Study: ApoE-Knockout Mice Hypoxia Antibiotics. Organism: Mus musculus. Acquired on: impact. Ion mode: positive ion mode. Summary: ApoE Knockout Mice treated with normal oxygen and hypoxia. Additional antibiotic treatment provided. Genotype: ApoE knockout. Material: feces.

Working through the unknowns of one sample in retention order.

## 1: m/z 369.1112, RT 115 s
Abundant [> 20 %]: 106.0652 [C7H8N+] 110.0699 114.0376 [C5H8NS+] 120.0809 [C8H10N+] 126.0350 128.0513 132.0815 [C9H10N+] 146.0649 147.0903 160.0426 [C6H10NO2S+] 164.0687 174.0574 [C7H12NO2S+] 175.0833 227.1194 325.1186. Less abundant [5–20 %]: 103.0374 117.0576 [C8H7N+•] 145.0794 [C6H13N2S+] 148.0951 159.1185 171.1155 173.0687 189.0726 [C12H13S+] 217.0666 223.1570 [C13H21NO2+•] 236.0877 [C13H16O2S+•] 250.0894 [C13H16NO2S+] 261.1027.
-> Ion formula probably C16H21N2O6S+.
Possible structures for C16H20N2O6S [M+H]+ (probability): Penicilloic V Acid, CC1(C)SC(C(NC(=O)COc2ccccc2)C(=O)O)NC1C(=O)O 40%; CC1(C)SC(C(NC(=O)C(O)c2ccccc2)C(=O)O)NC1C(=O)O 6%; something else 54%

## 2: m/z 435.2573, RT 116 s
Abundant [> 20 %]: 86.0961 [C5H12N+] 106.0640 110.0721 120.0800 [C8H10N+] 129.1015 [C6H13N2O+] 147.0451 160.0423 174.0581 185.1657 [C10H21N2O+] 186.1221 191.0856 [C15H11+] 193.0946 199.1070 [C9H15N2O3+] 204.1028 [C12H14NO2+] 204.1357 215.1397 [C10H19N2O3+] 217.0964 [C12H13N2O2+] 223.1530 [C10H23O5+] 227.1023 [C10H15N2O4+] 228.1057 252.1126 255.1094 [C10H15N4O4+] 256.1288 [C11H18N3O4+] 292.1998 301.1502 [C12H21N4O5+] 318.1759 340.1883 431.2576.
-> Ion formula probably C22H35N4O5+. A better scan would help confirm this.

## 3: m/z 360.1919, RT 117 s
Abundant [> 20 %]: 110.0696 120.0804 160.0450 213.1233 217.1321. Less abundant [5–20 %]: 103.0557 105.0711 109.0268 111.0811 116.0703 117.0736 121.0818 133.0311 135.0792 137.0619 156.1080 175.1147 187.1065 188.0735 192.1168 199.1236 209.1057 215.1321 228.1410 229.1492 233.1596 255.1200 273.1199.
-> Ion formula probably C19H26N3O4+.

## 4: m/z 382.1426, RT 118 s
Abundant [> 20 %]: 106.0651 [C7H8N+] 114.0370 [C5H8NS+] 118.0645 [C8H8N+] 130.0646 [C9H8N+] 146.0599 [C9H8NO+] 160.0426 [C6H10NO2S+] 173.0712 [C10H9N2O+] 178.0858 [C10H12NO2+] 187.0544 200.0376 [C8H10NO3S+] 201.0658 [C11H9N2O2+] 206.0800 [C11H12NO3+] 208.0774 213.0672 216.0660 [C12H10NO3+] 219.0756 [C11H11N2O3+] 233.0907 [C12H13N2O3+] 247.0747 [C9H15N2O4S+] 259.0725 [C13H11N2O4+] 285.1236 [C16H17N2O3+ loss of CH7NO2S] 305.0916 333.0898 [C16H17N2O4S+ loss of CH7NO]. Less abundant [5–20 %]: 116.0710 [C5H10NO2+] 127.0488 185.0688 [C8H11NO4+•] 217.0694 231.0564 232.0806.
-> Likely formula C17H23N3O5S ([M+H]+, ion C17H24N3O5S+). Likely class: Carboxylic acids and derivatives. A better scan would help confirm this.

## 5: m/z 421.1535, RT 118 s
Abundant [> 20 %]: 106.0653 [C7H8N+] 160.0424 [C6H10NO2S+] 177.1023 [C10H13N2O+] 192.0474 [C10H10NOS+]. Less abundant [5–20 %]: 107.0680 113.9993 114.0378 [C5H8NS+] 123.0808 [C8H11O+] 136.0738 174.0569 230.1547 [C15H20NO+] 350.1182. Low abundance [≤ 5 %]: 84.0809 120.0784 132.0816 159.0928 164.0539 165.0597 177.0750 178.1025 180.0776 183.1495 193.0547 205.0933 217.0657 [C16H9O+] 299.1367 333.0934.
-> Tentatively CC(N)C(=O)NC(C(=O)NC1C(=O)N2C1SC(C)(C)C2C(=O)O)c1ccccc1 or a related isomer (C19H24N4O5S, [M+H]+). Likely class: Peptidomimetics.
Possible structures for C19H24N4O5S [M+H]+ (probability): CC(N)C(=O)NC(C(=O)NC1C(=O)N2C1SC(C)(C)C2C(=O)O)c1ccccc1 60%; something else 40%

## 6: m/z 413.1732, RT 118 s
Abundant [> 20 %]: 110.0717 120.0807 [C8H10N+] 146.0585 162.0910 [C10H12NO+] 174.0901 188.1064 [C12H14NO+] 190.1218 [C12H16NO+] 201.1150 [C13H15NO+•] 202.1206 204.1032 204.1377 [C13H18NO+] 225.1238 [C11H17N2O3+] 232.1344 250.1425 [C14H20NO3+] 277.0482 [C9H13N2O6S+]. Less abundant [5–20 %]: 127.0860 [C6H11N2O+] 129.1049 134.0613 136.0769 155.0815 [C7H11N2O2+] 176.1076 [C11H14NO+] 190.0874 197.1277 [C10H17N2O2+] 198.1266 [C14H16N+] 205.1416 214.1225 [C14H16NO+] 279.0477 399.1278.
-> Ion formula probably C19H29N2O6S+. A better scan would help confirm this.

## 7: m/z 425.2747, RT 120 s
Abundant [> 20 %]: 169.1334 [C9H17N2O+] 183.1476 185.1646 [C10H21N2O+] 197.1288 [C10H17N2O2+] 211.1450 [C11H19N2O2+] 215.1381 [C10H19N2O3+] 232.1332 [C14H18NO2+]. Less abundant [5–20 %]: 86.0985 87.0962 116.0691 129.0675 129.1003 132.0847 169.1061 170.1360 173.1369 175.0603 [C7H11O5+] 186.1225 189.0697 [C15H9+] 202.1239 212.1534 216.1417 217.1074 229.1569 230.1545 [C15H20NO+] 234.1443 [C9H20N3O4+] 283.1382 300.1667.
-> Likely formula C21H36N4O5 ([M+H]+, ion C21H37N4O5+). A better scan would help confirm this.
Possible structures for C21H36N4O5 [M+H]+ (probability): CC(C)CC(N)C(=O)N1CCCC1C(=O)NC(C(=O)N1CCCC1C(=O)O)C(C)C (in silico) 13%; CCC(C)C(N)C(=O)N1CCCC1C(=O)NC(C(=O)N1CCCC1C(=O)O)C(C)C (in silico) 4%; something else 83%

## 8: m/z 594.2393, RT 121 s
Abundant [> 20 %]: 126.0219 [C2H8NO3S+] 208.0639 [C7H14NO4S+] 227.1435 [C16H19O+] 335.2362 [C24H31O+] 337.2516 [C24H33O+] 460.2498 [C23H40O7S+•] 462.2659 478.2606. Less abundant [5–20 %]: 159.1172 [C12H15+] 199.1477 [C15H19+] 209.1319 [C16H17+] 213.1628 [C16H21+] 225.1624 227.1790 [C17H23+] 229.1578 [C16H21O+] 253.1581 [C18H21O+] 317.2256 [C24H29+] 319.2410 [C24H31+] 336.2386 338.2542 352.1561 [C18H26NO4S+] 353.2464 [C24H33O2+] 461.2534 463.2690 479.2629 480.2725. Low abundance [≤ 5 %]: 185.1319 [C14H17+] 211.1477 [C16H19+].
-> Ion formula probably C26H44NO10S2+. Likely class: Steroids and steroid derivatives.
Possible structures for C26H43NO10S2 [M+H]+ (probability): CC(CCC(=O)NCCS(=O)(=O)O)C1CCC2C3C(O)C=C4CC(OS(=O)(=O)O)CCC4(C)C3CC(O)C12C 30%; something else 70%

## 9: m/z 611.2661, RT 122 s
Abundant [> 20 %]: 337.2511 462.2660. Less abundant [5–20 %]: 126.0216 [C2H8NO3S+] 208.0634 [C7H14NO4S+] 209.1311 [C8H21N2O2S+] 227.1431 [C16H19O+] 319.2410 338.2555 463.2700 480.2762 498.2845. Low abundance [≤ 5 %]: 160.0430 [C6H10NO2S+] 199.1482 213.1623 227.1799 354.1696 481.2803.
-> Likely formula C26H43NO10S2 ([M+NH4]+, ion C26H47N2O10S2+). A better scan would help confirm this.

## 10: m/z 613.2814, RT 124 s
Abundant [> 20 %]: 337.2517 462.2666 463.2690. Less abundant [5–20 %]: 126.0220 [C2H8NO3S+] 159.1172 [C12H15+] 208.0637 [C7H14NO4S+] 209.1320 227.1435 [C16H19O+] 319.2417 338.2534 464.2663 480.2759 481.2766. Low abundance [≤ 5 %]: 197.1350 199.1472 [C15H19+] 228.1461 229.1565 241.1975 295.2054 352.1589 498.2871.
-> Tentatively 3-Sulfocholyltaurine, CC(CCC(=O)NCCS(=O)(=O)O)C1CCC2C3C(O)CC4CC(OS(=O)(=O)O)CCC4(C)C3CC(O)C12C or a related isomer (C26H45NO10S2, [M+NH4]+). Likely class: Steroids and steroid derivatives.
Possible structures for C26H45NO10S2 [M+NH4]+ (probability): 3-Sulfocholyltaurine, CC(CCC(=O)NCCS(=O)(=O)O)C1CCC2C3C(O)CC4CC(OS(=O)(=O)O)CCC4(C)C3CC(O)C12C 28%; CC(CCC(=O)NCCS(=O)(=O)O)C1CCC2C3C(OS(=O)(=O)O)CC4CC(O)CCC4(C)C3CC(O)C12C 14%; CC(CCC(=O)NCCS(=O)(=O)O)C1CCC2C3C(O)CC4CC(O)CCC4(C)C3CC(OS(=O)(=O)O)C12C (in silico) 3%; something else 55%

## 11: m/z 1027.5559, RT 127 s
Abundant [> 20 %]: 462.2667 [C26H40NO4S+] 480.2770. Less abundant [5–20 %]: 126.0217 [C2H8NO3S+] 337.2525 355.2628 [C24H35O2+] 476.2455 481.2791 494.2560 498.2864 512.2664. Low abundance [≤ 5 %]: 463.2680 516.2972.
-> Tentatively 7-oxo-taurodeoxycholate, CC(CCC(=O)NCCS(=O)(=O)O)C1CCC2C3C(=O)CC4CC(O)CCC4(C)C3CC(O)C12C (C26H43NO7S, [2M+H]+). Likely class: Steroids and steroid derivatives. This ion alone may not settle the call.

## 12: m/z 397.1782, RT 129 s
Abundant [> 20 %]: 176.1069 [C11H14NO+] 192.1380 [C12H18NO+] 216.1379 [C14H18NO+] 234.1486 [C14H20NO2+]. Less abundant [5–20 %]: 148.0756 [C9H10NO+] 188.1060 [C12H14NO+] 235.1514. Low abundance [≤ 5 %]: 147.0688 150.0902 163.0982 164.0710 177.1099 190.1199 191.1294 192.1023 [C11H14NO2+] 193.1401 201.1145 204.1010 206.1522 217.1424 227.1164.
-> Ion formula probably C19H29N2O5S+.

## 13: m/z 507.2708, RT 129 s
Abundant [> 20 %]: 85.0288 [C4H5O2+] 126.0215 [C2H8NO3S+] 144.1004 185.1327 [C14H17+] 203.1424 [C14H19O+] 221.1530 [C14H21O2+] 331.1892 [C20H27O4+] 381.2723 382.2560 507.2710 [precursor]. Less abundant [5–20 %]: 91.0564 119.0853 [C9H11+] 123.0794 [C8H11O+] 133.1003 [C10H13+] 137.0585 137.0943 145.0643 [C10H9O+] 145.1035 162.1113 175.1462 193.1596 203.1038 217.1342 [C13H17N2O+] 220.1710 328.1537 332.1950 346.1667 [C16H28NO5S+] 383.2617.
-> Ion formula probably C23H43N2O8S+.

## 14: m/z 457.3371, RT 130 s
Abundant [> 20 %]: 86.0959 [C5H12N+] 116.0713 [C5H10NO2+] 165.0913 [C10H13O2+] 185.1648 [C10H21N2O+] 199.1806 [C11H23N2O+] 213.1599 [C11H21N2O2+] 214.1068 [C10H16NO4+] 227.1736 245.1864 [C12H25N2O3+]. Less abundant [5–20 %]: 105.0722 109.1001 117.0726 119.0866 132.1004 136.0754 [C8H10NO+] 153.0940 166.0954 183.1166 [C14H15+] 186.1699 196.0985 [C13H12N2+•] 197.0791 200.1803 203.1442 211.1483 [C16H19+] 215.1425 [C15H19O+] 231.1720 [C14H21N3+•] 259.1334 369.1691.
-> Likely formula C23H44N4O5 ([M+H]+, ion C23H45N4O5+).

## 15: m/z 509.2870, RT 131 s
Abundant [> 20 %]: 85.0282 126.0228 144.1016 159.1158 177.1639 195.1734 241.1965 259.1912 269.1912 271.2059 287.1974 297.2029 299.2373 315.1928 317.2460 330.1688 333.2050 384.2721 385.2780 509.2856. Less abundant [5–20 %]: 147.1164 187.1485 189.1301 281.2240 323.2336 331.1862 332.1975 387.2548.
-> By mass alone: 147.1164 C11H15+, 85.0282 C4H5O2+.

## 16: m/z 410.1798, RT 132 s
Abundant [> 20 %]: 218.1175 [C13H16NO2+] 234.1486 [C14H20NO2+]. Less abundant [5–20 %]: 189.0900 [C12H13O2+] 189.1263 [C13H17O+] 190.0869 [C11H12NO2+] 217.1220 [C14H17O2+] 219.1213 235.1512 410.1797 [precursor]. Low abundance [≤ 5 %]: 161.0956 [C11H13O+] 177.0540 178.0838 192.1023.
-> Ion formula probably C20H28NO8+. A better scan would help confirm this.

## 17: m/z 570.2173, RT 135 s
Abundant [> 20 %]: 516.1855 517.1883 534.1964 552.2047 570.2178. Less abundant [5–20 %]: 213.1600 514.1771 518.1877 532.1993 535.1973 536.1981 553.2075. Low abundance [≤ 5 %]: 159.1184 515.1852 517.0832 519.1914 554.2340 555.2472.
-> Losses from the precursor: 2 H2O to 534.1964, 3 H2O to 516.1855.

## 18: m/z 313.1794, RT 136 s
Abundant [> 20 %]: 145.1003 [C11H13+] 168.0929 [C13H12+•] 169.0997 173.0946 195.1149 211.1112 [C15H15O+] 267.1723. Less abundant [5–20 %]: 95.0857 [C7H11+] 119.0850 [C9H11+] 129.0690 [C10H9+] 155.0851 [C12H11+] 167.0844 [C13H11+] 181.1009 [C14H13+] 182.1079 183.1161 [C14H15+] 185.0954 [C13H13O+] 187.1108 [C13H15O+] 196.1234 197.0937 199.1121 [C14H15O+] 207.1142 209.1331 [C16H17+] 210.1370 212.1125 223.1479 [C17H19+ loss of C3H6O3] 225.1284 [C16H17O+ loss of C4H8O2] 238.1712 [C18H22+•] 268.1776.
-> Likely formula C20H24O3 ([M+H]+, ion C20H25O3+).
Possible structures for C20H24O3 [M+H]+ (probability): CCc1c(C)ccc2c1C(=O)CC1C3(C)CCCC21COC3=O 26%; C=C(C)c1ccc2c(c1)C(=O)CC1C(C)(C(=O)O)CCCC21C (in silico) 8%; CCc1c(C)ccc2c1C(=O)CC1C3(C)CCCC21OCC3=O 4%; something else 62%

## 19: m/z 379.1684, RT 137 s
Abundant [> 20 %]: 202.1220 [C13H16NO+]. Less abundant [5–20 %]: 174.0913 [C11H12NO+] 188.1058 201.1148 203.1257 216.1391 [C14H18NO+]. Low abundance [≤ 5 %]: 175.0975 187.0998 217.1428 234.0937 [C13H16NOS+] 286.2361.
-> Likely formula C19H26N2O4S ([M+H]+, ion C19H27N2O4S+). A better scan would help confirm this.
